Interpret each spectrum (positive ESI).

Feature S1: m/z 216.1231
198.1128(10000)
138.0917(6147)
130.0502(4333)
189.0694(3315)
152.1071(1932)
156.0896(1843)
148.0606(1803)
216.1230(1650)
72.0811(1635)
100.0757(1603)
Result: Likely formula C10H17NO4 ([M+H]+, ion C10H18NO4+). (p = 0.87). Retention time: 0.7 min.
Peaks:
  216.1230: C10H18NO4+ precursor
  198.1128: C10H16NO3+ (H2O lost)
  152.1071: C9H14NO+ (CH2O2 + H2O lost)
  148.0606: C5H10NO4+ (C5H8 lost)
  138.0917: C8H12NO+ (C2H6O3 lost)
  130.0502: C5H8NO3+ (C5H10O lost)
  100.0757: C5H10NO+
  72.0811: C4H10N+
Possible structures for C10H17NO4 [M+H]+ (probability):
  2-(cyclopentylamino)pentanedioic acid, O=C(O)CCC(NC1CCCC1)C(=O)O: 0.19
  other: 0.81

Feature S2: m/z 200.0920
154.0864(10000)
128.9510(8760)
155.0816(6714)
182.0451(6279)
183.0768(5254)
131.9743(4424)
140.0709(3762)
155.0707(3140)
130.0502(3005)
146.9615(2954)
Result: Tentative composition C9H14NO4+. Retention time: 0.8 min.

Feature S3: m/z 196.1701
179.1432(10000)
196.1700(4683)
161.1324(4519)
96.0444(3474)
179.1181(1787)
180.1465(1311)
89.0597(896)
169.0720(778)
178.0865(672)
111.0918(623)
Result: Tentative composition C12H22NO+. (p = 0.61). Retention time: 0.6 min.
Peaks:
  196.1700: C12H22NO+ precursor
  179.1432: C12H19O+ (NH3 lost)
  161.1324: C12H17+ (H2O + NH3 lost)
  96.0444: C5H6NO+
Possible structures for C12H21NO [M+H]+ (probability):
  3-Amino-5,7-dimethyl-1-adamantanol, CC12CC3(C)CC(N)(C1)CC(O)(C2)C3: 0.14
  3-(1-aminoethyl)adamantan-1-ol, CC(N)C12CC3CC(CC(O)(C3)C1)C2: 0.08
  other: 0.78

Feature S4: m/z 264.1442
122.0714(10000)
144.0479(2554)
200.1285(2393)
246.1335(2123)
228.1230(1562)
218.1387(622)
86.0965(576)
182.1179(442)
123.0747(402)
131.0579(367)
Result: Tentative composition C11H22NO6+. Retention time: 0.4 min.

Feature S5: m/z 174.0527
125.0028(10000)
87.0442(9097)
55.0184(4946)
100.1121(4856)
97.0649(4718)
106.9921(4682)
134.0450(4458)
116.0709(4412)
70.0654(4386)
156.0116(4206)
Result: Small ions: 97.0649 C6H9O+, 70.0654 C4H8N+, 55.0184 C3H3O+. Often a marker: 70.0654 (proline immonium); isomers are possible. Retention time: 0.8 min.

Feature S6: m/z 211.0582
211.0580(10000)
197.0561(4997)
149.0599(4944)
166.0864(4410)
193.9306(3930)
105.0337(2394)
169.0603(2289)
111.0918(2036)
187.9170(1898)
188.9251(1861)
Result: Small ions: 169.0603 C7H9N2O3+. Retention time: 1.1 min.

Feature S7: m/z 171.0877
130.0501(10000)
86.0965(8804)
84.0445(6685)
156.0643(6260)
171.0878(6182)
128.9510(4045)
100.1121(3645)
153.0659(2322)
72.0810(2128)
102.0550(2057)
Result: Tentative composition C6H11N4O2+. Retention time: 0.4 min.

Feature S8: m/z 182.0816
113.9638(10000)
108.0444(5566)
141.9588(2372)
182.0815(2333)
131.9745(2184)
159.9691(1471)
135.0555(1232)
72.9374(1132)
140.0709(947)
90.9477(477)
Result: Likely formula C9H11NO3 ([M+H]+, ion C9H12NO3+). Much of the strong signal is not assigned to this ion. Retention time: 1.1 min.

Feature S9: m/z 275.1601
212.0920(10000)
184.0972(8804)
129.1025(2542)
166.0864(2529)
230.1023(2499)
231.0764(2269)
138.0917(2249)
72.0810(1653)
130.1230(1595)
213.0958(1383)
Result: Tentative composition C12H23N2O5+. (p = 0.86). Retention time: 0.8 min.
Peaks:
  230.1023: C10H16NO5+ (C2H7N lost)
  212.0920: C10H14NO4+ (C2H9NO lost)
  184.0972: C9H14NO3+ (C3H9NO2 lost)
  166.0864: C9H12NO2+
  138.0917: C8H12NO+
  130.1230: C7H16NO+
  129.1025: C6H13N2O+
  72.0810: C4H10N+

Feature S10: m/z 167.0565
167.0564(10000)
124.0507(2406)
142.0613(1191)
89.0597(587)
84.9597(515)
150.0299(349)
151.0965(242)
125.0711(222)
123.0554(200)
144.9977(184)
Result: Likely formula C6H6N4O2 ([M+H]+, ion C6H7N4O2+). This scan alone may not settle the call. (p = 0.88). Retention time: 0.4 min.
Peaks:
  167.0564: C6H7N4O2+ precursor
  150.0299: C6H4N3O2+ (NH3 lost)
  124.0507: C5H6N3O+ (HNCO lost)
Possible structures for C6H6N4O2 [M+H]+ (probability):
  3-Methylxanthine, Cn1c(=O)[nH]c(=O)c2[nH]cnc21: 0.23
  7-methylxanthine, Cn1cnc2nc(O)nc(O)c21: 0.15
  O=c1[nH]c(=O)c2c([nH]1)=NCCN=2 (in silico): 0.04
  other: 0.58

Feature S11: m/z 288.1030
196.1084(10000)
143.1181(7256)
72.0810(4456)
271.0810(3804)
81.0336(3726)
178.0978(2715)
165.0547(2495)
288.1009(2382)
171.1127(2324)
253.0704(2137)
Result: Small ions: 171.1127 C8H15N2O2+, 143.1181 C7H15N2O+, 81.0336 C5H5O+, 72.0810 C4H10N+. Retention time: 0.9 min.

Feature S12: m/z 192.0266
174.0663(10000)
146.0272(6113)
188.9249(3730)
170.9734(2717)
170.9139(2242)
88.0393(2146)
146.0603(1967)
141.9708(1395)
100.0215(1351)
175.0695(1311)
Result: Ion formula C7H7NNaO4+; adduct and structure open. This ion alone may not settle the call. Much of the strong signal is not assigned to this ion. Retention time: 0.6 min.

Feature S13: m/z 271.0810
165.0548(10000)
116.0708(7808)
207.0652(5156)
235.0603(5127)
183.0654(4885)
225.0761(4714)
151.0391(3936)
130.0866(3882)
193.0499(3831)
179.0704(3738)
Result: Mass differences fit 2 H2O to 235.0603, CH2O2 to 225.0761, CH2O2 + H2O to 207.0652. Small ions: 116.0708 C5H10NO2+. Retention time: 0.9 min.

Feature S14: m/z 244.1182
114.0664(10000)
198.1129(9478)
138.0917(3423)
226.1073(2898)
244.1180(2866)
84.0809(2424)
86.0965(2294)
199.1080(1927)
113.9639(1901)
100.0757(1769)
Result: Likely formula C11H17NO5 ([M+H]+, ion C11H18NO5+). Likely class: Carboxylic acids and derivatives. (p = 0.91). Retention time: 1.1 min.
Peaks:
  244.1180: C11H18NO5+ precursor
  226.1073: C11H16NO4+ (H2O lost)
  198.1129: C10H16NO3+ (CH2O2 lost)
  138.0917: C8H12NO+
  100.0757: C5H10NO+
  86.0965: C5H12N+
  84.0809: C5H10N+
Possible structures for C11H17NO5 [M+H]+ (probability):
  O=C(O)CCCC(C(=O)O)N1CCCCC1=O (in silico): 0.08
  CC(C)C(NC(=O)CC=CCC(=O)O)C(=O)O (in silico): 0.05
  other: 0.87

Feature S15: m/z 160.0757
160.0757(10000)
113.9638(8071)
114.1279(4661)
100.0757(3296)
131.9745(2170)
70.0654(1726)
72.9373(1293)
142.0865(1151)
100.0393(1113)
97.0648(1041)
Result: Tentative composition C10H10NO+. This spectrum alone may not be enough to confirm it. Much of the strong signal is not assigned to this ion. Retention time: 0.5 min.

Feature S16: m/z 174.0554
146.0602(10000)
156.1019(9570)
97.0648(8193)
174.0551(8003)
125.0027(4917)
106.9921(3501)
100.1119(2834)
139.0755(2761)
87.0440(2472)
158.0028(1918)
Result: Likely formula C10H7NO2 ([M+H]+, ion C10H8NO2+). Much of the strong signal is not assigned to this ion. Retention time: 1.3 min.

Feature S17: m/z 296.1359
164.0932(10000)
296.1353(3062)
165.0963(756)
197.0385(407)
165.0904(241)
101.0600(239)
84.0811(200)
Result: [M+H]+ of C12H17N5O4; a weak lead is N6,N6-Dimethyladenosine, CN(C)c1ncnc2c1ncn2C1OC(CO)C(O)C1O or something close to it. (p = 0.63). Retention time: 1.0 min.
Peaks:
  296.1353: C12H18N5O4+ precursor
  164.0932: C7H10N5+
Possible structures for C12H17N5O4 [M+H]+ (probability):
  n6-ethyladenosine, CCNc1ncnc2c1ncn2C1OC(CO)C(O)C1O: 0.30
  N6,N6-Dimethyladenosine, CN(C)c1ncnc2c1ncn2C1OC(CO)C(O)C1O: 0.07
  other: 0.63

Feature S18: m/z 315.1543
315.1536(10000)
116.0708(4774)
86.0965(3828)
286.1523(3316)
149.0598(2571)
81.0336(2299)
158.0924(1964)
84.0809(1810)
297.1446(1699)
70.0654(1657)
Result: Tentative composition C14H23N2O6+. This scan alone may not settle the call. (p = 0.73). Retention time: 0.8 min.
Peaks:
  315.1536: C14H23N2O6+ precursor
  297.1446: C14H21N2O5+ (H2O lost)
  286.1523: C13H22N2O5+•
  149.0598: C9H9O2+
  116.0708: C5H10NO2+
  86.0965: C5H12N+
  84.0809: C5H10N+
  81.0336: C5H5O+
  70.0654: C4H8N+

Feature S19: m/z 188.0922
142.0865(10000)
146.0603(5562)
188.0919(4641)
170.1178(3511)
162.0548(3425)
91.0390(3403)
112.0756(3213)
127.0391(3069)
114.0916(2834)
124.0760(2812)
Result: Tentative composition C8H14NO4+. (p = 0.81). Retention time: 0.9 min.
Peaks:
  188.0919: C8H14NO4+ precursor
  142.0865: C7H12NO2+ (CH2O2 lost)
  127.0391: C6H7O3+ (C2H7NO lost)
  124.0760: C7H10NO+ (CH2O2 + H2O lost)
  114.0916: C6H12NO+ (C2H2O3 lost)
  112.0756: C6H10NO+ (C2H4O3 lost)
  91.0390: C3H7O3+ (C5H7NO lost)

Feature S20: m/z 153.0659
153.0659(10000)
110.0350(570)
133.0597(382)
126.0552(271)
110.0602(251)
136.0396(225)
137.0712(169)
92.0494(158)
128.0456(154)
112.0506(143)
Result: Ion formula C7H9N2O2+; adduct and structure open. Retention time: 0.4 min.

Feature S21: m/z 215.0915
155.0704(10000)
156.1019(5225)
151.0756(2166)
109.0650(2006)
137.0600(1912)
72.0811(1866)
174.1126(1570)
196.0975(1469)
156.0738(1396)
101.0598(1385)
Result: Mass differences fit C2H4O2 to 155.0704, CH2O2 + H2O to 151.0756. Small ions: 155.0704 C8H11O3+, 151.0756 C9H11O2+, 137.0600 C8H9O2+, 109.0650 C7H9O+, 101.0598 C5H9O2+, 72.0811 C4H10N+. Retention time: 1.3 min.

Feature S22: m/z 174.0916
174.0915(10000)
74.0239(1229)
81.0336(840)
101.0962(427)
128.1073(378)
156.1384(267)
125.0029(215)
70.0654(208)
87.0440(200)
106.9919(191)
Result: Tentative composition C11H12NO+. This scan alone may not settle the call. Retention time: 0.6 min.

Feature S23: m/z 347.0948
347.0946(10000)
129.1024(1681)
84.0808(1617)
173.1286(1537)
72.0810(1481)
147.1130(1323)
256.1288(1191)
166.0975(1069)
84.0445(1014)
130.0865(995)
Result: Small ions: 166.0975 C8H12N3O+, 130.0865 C6H12NO2+, 129.1024 C6H13N2O+, 84.0808 C5H10N+, 84.0445 C4H6NO+, 72.0810 C4H10N+. Often a marker: 84.0808 (lysine or pipecolate immonium), 84.0445 (glutamate or glutamine fragment); isomers are possible. Retention time: 0.3 min.

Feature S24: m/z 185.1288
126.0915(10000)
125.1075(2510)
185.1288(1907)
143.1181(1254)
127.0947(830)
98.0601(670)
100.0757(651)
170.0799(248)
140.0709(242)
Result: Likely formula C9H16N2O2 ([M+H]+, ion C9H17N2O2+). (p = 0.87). Retention time: 0.7 min.
Peaks:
  185.1288: C9H17N2O2+ precursor
  143.1181: C7H15N2O+ (C2H2O lost)
  126.0915: C7H12NO+ (C2H5NO lost)
  125.1075: C7H13N2+ (C2H4O2 lost)
  100.0757: C5H10NO+ (C4H7NO lost)
  98.0601: C5H8NO+ (C4H9NO lost)
Possible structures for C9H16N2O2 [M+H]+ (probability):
  N-[3-(2-oxopyrrolidin-1-yl)propyl]acetamide, CC(=O)NCCCN1CCCC1=O: 0.44
  other: 0.56

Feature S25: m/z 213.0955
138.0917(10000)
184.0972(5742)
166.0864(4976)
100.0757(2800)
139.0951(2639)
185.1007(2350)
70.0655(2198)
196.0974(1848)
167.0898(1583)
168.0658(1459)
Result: Ion formula C10H14NO4+; adduct and structure open. What was isolated is the M+1 isotope of that ion. (p = 0.97). Retention time: 0.9 min.

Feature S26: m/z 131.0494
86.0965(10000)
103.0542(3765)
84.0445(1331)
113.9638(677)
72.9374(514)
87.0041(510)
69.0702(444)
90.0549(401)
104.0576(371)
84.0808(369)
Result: Mass differences fit CO to 103.0542. Small ions: 103.0542 C8H7+. Retention time: 0.5 min.

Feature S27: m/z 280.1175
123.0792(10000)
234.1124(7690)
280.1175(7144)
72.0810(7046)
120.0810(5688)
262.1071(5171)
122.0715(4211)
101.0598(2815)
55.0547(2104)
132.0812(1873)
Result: Ion formula C14H18NO5+; adduct and structure open. (p = 0.99). Retention time: 0.6 min.
Peaks:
  280.1175: C14H18NO5+ precursor
  262.1071: C14H16NO4+ (H2O lost)
  234.1124: C13H16NO3+ (CH2O2 lost)
  132.0812: C9H10N+
  120.0810: C8H10N+
  101.0598: C5H9O2+
  72.0810: C4H10N+
  55.0547: C4H7+

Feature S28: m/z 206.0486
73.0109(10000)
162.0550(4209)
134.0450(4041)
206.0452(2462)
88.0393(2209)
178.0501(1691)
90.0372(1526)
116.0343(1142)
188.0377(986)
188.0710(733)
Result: Likely formula C7H11NO4S ([M+H]+, ion C7H12NO4S+). Likely class: Carboxylic acids and derivatives. (p = 0.79). Retention time: 1.3 min.
Peaks:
  188.0377: C7H10NO3S+ (H2O lost)
  134.0450: C4H8NO4+ (C3H4S lost)
  116.0343: C4H6NO3+ (C3H6OS lost)
  90.0372: C3H8NS+
  88.0393: C3H6NO2+
  73.0109: C3H5S+
Possible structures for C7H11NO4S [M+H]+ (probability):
  CCC(=S)NC(CC(=O)O)C(=O)O (in silico): 0.19
  other: 0.81

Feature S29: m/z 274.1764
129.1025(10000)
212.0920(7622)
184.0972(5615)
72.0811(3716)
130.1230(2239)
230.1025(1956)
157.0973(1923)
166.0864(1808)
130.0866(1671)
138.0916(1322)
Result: Likely formula C12H23N3O4 ([M+H]+, ion C12H24N3O4+). This scan alone may not settle the call. (p = 0.79). Retention time: 0.8 min.
Peaks:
  184.0972: C9H14NO3+ (C3H10N2O lost)
  166.0864: C9H12NO2+
  157.0973: C7H13N2O2+
  138.0916: C8H12NO+
  130.1230: C7H16NO+
  130.0866: C6H12NO2+
  129.1025: C6H13N2O+
  72.0811: C4H10N+

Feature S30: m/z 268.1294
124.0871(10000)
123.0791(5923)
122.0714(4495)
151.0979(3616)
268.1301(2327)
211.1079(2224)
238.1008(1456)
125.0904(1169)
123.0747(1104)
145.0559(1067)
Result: Tentative composition C12H18N3O4+. (p = 0.76). Retention time: 0.5 min.
Peaks:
  268.1301: C12H18N3O4+ precursor
  211.1079: C10H15N2O3+ (C2H3NO lost)
  124.0871: C6H10N3+
  123.0791: C6H9N3+•
  122.0714: C6H8N3+
